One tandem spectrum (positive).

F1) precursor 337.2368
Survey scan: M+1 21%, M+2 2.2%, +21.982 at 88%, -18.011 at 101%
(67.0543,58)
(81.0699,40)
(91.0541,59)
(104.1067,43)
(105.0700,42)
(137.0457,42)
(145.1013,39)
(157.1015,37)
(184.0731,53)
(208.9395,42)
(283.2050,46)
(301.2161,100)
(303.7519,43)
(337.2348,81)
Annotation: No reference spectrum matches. No formula scored well. Precursor loses 2 H2O to 301.2161, 3 H2O to 283.2050. Low-mass fragments fit 145.1013 C11H13+, 105.0700 C8H9+, 104.1067 C5H14NO+, 91.0541 C7H7+, 81.0699 C6H9+, 67.0543 C5H7+. Commonly read as 104.1067 (choline), 91.0541 (benzyl or tropylium), though other structures fit. It comes off at 7.6 min. Collision energy 40.

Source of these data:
Source: Homo sapiens
Instrument: Thermo Q Exactive HF-X Orbitrap
Method: reversed phase C18, positive mode
Treatment: beta-glucan
Material: monocytes (cultured cells)
Run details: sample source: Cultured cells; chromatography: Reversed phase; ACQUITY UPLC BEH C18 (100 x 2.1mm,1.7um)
Data set: Lactate activates trained immunity by fueling the tricarboxylic acid cycle and regulating histone lactylation
